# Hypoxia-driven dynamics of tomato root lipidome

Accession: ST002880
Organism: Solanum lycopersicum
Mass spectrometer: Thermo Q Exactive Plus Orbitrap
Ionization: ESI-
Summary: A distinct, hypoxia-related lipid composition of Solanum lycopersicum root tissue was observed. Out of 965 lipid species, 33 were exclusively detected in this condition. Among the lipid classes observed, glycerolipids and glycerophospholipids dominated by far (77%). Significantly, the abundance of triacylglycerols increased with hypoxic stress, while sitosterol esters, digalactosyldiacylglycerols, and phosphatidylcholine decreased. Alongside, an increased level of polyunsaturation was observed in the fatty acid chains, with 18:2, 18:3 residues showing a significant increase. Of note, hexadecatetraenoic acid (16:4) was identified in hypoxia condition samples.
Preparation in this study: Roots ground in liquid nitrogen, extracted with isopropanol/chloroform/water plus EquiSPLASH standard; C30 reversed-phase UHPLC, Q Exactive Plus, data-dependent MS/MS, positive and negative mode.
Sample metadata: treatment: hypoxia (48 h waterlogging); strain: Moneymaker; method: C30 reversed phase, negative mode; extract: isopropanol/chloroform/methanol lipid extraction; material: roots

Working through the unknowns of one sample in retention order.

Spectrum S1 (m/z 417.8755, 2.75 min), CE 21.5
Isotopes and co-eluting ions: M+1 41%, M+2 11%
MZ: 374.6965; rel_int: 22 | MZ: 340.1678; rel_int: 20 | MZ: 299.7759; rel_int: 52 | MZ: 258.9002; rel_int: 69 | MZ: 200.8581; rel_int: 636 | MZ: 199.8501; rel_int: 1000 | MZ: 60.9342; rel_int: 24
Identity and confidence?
Reads as inorganic or metal-containing ion. Confidence 0.80.

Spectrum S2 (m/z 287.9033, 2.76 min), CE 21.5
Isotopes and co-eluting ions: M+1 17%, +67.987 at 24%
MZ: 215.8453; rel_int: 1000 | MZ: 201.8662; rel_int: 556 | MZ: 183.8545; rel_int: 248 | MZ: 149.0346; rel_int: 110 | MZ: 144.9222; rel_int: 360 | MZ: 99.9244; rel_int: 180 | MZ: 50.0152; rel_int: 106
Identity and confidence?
Reads as inorganic or metal-containing ion. Confidence 0.80.

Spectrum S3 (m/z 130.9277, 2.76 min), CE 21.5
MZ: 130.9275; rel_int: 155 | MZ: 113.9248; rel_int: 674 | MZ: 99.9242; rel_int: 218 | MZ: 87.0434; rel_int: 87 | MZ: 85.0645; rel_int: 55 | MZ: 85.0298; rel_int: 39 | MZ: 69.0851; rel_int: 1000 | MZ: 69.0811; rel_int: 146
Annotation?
Reads as inorganic or metal-containing ion. A better scan would help confirm this. Confidence 0.78.
